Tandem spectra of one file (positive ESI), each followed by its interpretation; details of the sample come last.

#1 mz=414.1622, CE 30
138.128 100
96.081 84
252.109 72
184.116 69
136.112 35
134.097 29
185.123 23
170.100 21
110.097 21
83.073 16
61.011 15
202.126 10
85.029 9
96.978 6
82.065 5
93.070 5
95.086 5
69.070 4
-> Losses from the precursor: C6H10O5 to 252.109. Ion C16H32NO7S2+, likely [M+H]+ of C16H31NO7S2; structure open. Likely class: Organooxygen compounds. Estimated probability 0.76. Eluted at 6.6 min.
Ranked candidates for C16H31NO7S2 [M+H]+: 0.15 CS(=O)CCCCCCCCC(=NO)SC1OC(CO)C(O)C(O)C1O | 0.85 not listed

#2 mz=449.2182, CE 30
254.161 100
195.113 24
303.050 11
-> No formula scored well. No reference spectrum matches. Eluted at 6.5 min.

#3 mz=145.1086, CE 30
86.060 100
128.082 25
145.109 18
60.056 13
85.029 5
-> Losses from the precursor: NH3 to 128.082. Likely 4-guanidinobutanamide, NC(=O)CCCN=C(N)N (C5H12N4O, [M+H]+). Estimated probability 0.82. Eluted at 6.6 min.
Ranked candidates for C5H12N4O [M+H]+: 0.82 4-guanidinobutanamide, NC(=O)CCCN=C(N)N | 0.18 not listed

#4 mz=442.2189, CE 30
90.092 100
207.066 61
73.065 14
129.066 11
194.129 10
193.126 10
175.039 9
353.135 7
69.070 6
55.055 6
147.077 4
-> Low-mass fragments fit 129.066 C5H9N2O2+, 90.092 C4H12NO+, 73.065 C4H9O+. Ranked ion formulas (unconfirmed): C20H32N3O8+ (score 0.83, explains 86%). The first would be C20H31N3O8 as [M+H]+. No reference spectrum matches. Eluted at 6.6 min.

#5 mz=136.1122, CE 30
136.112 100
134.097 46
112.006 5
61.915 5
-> The ion is C9H14N+. Eluted at 6.6 min.

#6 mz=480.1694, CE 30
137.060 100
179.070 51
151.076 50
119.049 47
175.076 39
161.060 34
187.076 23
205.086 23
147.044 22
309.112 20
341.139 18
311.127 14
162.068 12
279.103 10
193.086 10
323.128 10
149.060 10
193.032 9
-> Best ion formula, uncertain: C23H30NO8S+. Estimated probability 0.79. Eluted at 6.5 min.

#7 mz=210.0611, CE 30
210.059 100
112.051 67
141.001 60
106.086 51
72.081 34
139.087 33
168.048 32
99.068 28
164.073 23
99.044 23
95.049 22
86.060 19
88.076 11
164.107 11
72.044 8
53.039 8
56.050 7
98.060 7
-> Low-mass fragments fit 139.087 C7H11N2O+, 112.051 C4H6N3O+, 106.086 C4H12NO2+. No formula scored well. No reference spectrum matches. Eluted at 6.7 min.

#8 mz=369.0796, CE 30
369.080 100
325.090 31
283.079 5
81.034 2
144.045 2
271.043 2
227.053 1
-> Losses from the precursor: CO2 to 325.090, C3H2O3 to 283.079. Ion C14H18NaO10+, likely [M+Na]+ of C14H18O10; structure open. Estimated probability 0.83. Eluted at 6.7 min.
Ranked candidates for C14H18O10 [M+Na]+: 0.17 O=C(O)CC(=O)OCC1OC(OCc2ccco2)C(O)C(O)C1O (in silico) | 0.83 not listed

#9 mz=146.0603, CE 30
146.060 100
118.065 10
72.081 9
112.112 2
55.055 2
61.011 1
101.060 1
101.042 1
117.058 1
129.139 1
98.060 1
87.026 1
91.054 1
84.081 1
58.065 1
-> Losses from the precursor: CO to 118.065. Best ion formula, uncertain: C9H8NO+. The spectrum may be mixed. Eluted at 6.7 min.

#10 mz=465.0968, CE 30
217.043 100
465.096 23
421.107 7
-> [M+H]+ of C20H20N2O9S; a weak lead is Hydroxycamalexin-#1 O-Malonylhexoside, O=C(O)CC(=O)OCC1OC(Oc2ccc3[nH]cc(-c4nccs4)c3c2)C(O)C(O)C1O or something close to it. Likely class: Indoles and derivatives. Estimated probability 0.66. Eluted at 6.5 min.
Ranked candidates for C20H20N2O9S [M+H]+: 0.66 Hydroxycamalexin-#1 O-Malonylhexoside, O=C(O)CC(=O)OCC1OC(Oc2ccc3[nH]cc(-c4nccs4)c3c2)C(O)C(O)C1O | 0.03 O=C(O)CC(=O)OCC1OC(Oc2cccc3[nH]cc(-c4nccs4)c23)C(O)C(O)C1O (in silico) | 0.31 not listed

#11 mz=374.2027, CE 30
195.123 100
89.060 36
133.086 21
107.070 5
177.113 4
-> [M+NH4]+ of C14H28O10; a weak lead is OCCOCCOCCOCCOC1OC(CO)C(O)C(O)C1O or something close to it. Likely class: Organooxygen compounds. Estimated probability 0.69. Eluted at 6.4 min.
Ranked candidates for C14H28O10 [M+NH4]+: 0.69 OCCOCCOCCOCCOC1OC(CO)C(O)C(O)C1O | 0.31 not listed

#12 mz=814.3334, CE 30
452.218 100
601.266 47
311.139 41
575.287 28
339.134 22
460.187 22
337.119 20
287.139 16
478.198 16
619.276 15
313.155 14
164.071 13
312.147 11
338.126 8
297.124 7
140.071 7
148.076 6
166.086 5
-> Low-mass fragments fit 166.086 C9H12NO2+, 140.071 C7H10NO2+. No formula scored well. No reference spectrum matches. Eluted at 6.4 min.

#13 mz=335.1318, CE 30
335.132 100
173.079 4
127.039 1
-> Losses from the precursor: C6H10O5 to 173.079. Best ion formula, uncertain: C12H24NaO9+. Estimated probability 0.90. Eluted at 6.5 min.

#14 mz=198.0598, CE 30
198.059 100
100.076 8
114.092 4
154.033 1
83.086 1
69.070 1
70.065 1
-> Likely 2-morpholin-4-ylethanesulfonyl fluoride, O=S(=O)(F)CCN1CCOCC1 (C6H12FNO3S, [M+H]+). Estimated probability 0.75. The spectrum may be mixed. Eluted at 6.5 min.
Ranked candidates for C6H12FNO3S [M+H]+: 0.75 2-morpholin-4-ylethanesulfonyl fluoride, O=S(=O)(F)CCN1CCOCC1 | 0.25 not listed

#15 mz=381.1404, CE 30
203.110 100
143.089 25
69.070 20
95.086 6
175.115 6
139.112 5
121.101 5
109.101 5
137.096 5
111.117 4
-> Low-mass fragments fit 139.112 C9H15O+, 95.086 C7H11+, 69.070 C5H9+. Ranked ion formulas (unconfirmed): C16H29O6S2+ (score 0.18, explains 100%); C19H26ClN2O2S+ (score 0.09, explains 97%). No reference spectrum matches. Eluted at 6.6 min.

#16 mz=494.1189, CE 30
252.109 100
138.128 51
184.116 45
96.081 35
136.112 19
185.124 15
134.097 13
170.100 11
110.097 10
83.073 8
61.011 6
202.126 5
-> Likely (Methylsulfinyl)octyl glucosinolate, C[S+]([O-])CCCCCCCCC(=NOS(=O)(=O)O)SC1OC(CO)C(O)C(O)C1O (C16H31NO10S3, [M+H]+). Likely class: Organooxygen compounds. Estimated probability 0.80. Eluted at 6.6 min.
Ranked candidates for C16H31NO10S3 [M+H]+: 0.80 (Methylsulfinyl)octyl glucosinolate, C[S+]([O-])CCCCCCCCC(=NOS(=O)(=O)O)SC1OC(CO)C(O)C(O)C1O | 0.20 not listed

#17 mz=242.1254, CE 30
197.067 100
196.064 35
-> Losses from the precursor: C2H7N to 197.067. The ion is C8H21N2O4S+. What was isolated is the M+1 isotope of that ion. Eluted at 6.5 min.

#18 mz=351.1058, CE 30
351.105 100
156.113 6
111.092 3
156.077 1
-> The ion is C12H24KO9+. Another ion of the same compound would help confirm this. Eluted at 6.5 min.

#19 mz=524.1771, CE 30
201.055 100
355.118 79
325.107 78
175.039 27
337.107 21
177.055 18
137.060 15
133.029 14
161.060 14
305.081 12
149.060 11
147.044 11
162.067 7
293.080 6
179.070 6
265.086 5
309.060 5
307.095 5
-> [M+NH4]+ of C24H26O12; best candidate, uncertain: Feruloylmalate(4-O-8)Coniferyl alcohol-2, COc1cc(C(O)C(CO)Oc2ccc(C=CC(=O)OC(CC(=O)O)C(=O)O)cc2OC)ccc1O. Estimated probability 0.61. Eluted at 6.6 min.
Ranked candidates for C24H26O12 [M+NH4]+: 0.61 Feruloylmalate(4-O-8)Coniferyl alcohol-2, COc1cc(C(O)C(CO)Oc2ccc(C=CC(=O)OC(CC(=O)O)C(=O)O)cc2OC)ccc1O | 0.39 not listed

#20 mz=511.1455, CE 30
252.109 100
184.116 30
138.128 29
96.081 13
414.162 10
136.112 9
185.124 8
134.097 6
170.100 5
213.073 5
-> [M+NH4]+ of C16H31NO10S3; best candidate, uncertain: (Methylsulfinyl)octyl glucosinolate, C[S+]([O-])CCCCCCCCC(=NOS(=O)(=O)O)SC1OC(CO)C(O)C(O)C1O. Likely class: Organooxygen compounds. Estimated probability 0.66. Eluted at 6.6 min.
Ranked candidates for C16H31NO10S3 [M+NH4]+: 0.66 (Methylsulfinyl)octyl glucosinolate, C[S+]([O-])CCCCCCCCC(=NOS(=O)(=O)O)SC1OC(CO)C(O)C(O)C1O | 0.34 not listed

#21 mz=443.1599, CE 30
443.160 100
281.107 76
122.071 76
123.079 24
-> Losses from the precursor: C6H10O5 to 281.107. Best ion formula, uncertain: C18H27N4O7S+. Estimated probability 0.67. Eluted at 6.5 min.
Ranked candidates for C18H26N4O7S [M+H]+: 0.17 Cc1ncc(Cn2c(C)c(CCOC3OC(CO)C(O)C(O)C3O)sc2=O)c(N)n1 (in silico) | 0.83 not listed

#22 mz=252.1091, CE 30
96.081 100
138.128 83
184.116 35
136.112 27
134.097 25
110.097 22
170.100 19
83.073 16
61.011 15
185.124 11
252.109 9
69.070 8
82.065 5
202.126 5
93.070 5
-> Best ion formula, uncertain: C10H22NO2S2+. Another ion of the same compound would help confirm this. Estimated probability 0.87. Eluted at 6.6 min.

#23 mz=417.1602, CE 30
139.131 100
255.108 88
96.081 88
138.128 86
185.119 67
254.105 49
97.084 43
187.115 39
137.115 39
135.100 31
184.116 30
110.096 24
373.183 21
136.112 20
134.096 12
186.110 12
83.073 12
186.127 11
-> Losses from the precursor: C6H10O5 to 255.108. Low-mass fragments fit 138.128 C9H16N+, 110.096 C7H12N+, 96.081 C6H10N+. No formula scored well. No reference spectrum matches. Eluted at 6.6 min.

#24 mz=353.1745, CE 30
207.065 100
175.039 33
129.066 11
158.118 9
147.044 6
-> Low-mass fragments fit 158.118 C8H16NO2+, 129.066 C5H9N2O2+. Ranked ion formulas (unconfirmed): C22H25O4+ (score 0.19, explains 64%); C14H29N2O6S+ (score 0.10, explains 68%). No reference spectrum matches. The spectrum may be mixed. Eluted at 6.4 min.

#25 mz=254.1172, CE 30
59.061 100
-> Best ion formula, uncertain: C8H20N3O4S+. This scan alone may not settle the call. Estimated probability 0.79. Eluted at 6.4 min.

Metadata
Organism or sample type: Arabidopsis thaliana
Mass spectrometer: Thermo Q Exactive HF hybrid Orbitrap
Method: HILIC amide, positive mode
Material: plant tissue
Project: Arabidopsis Nit1 knockout metabolomics
Accession: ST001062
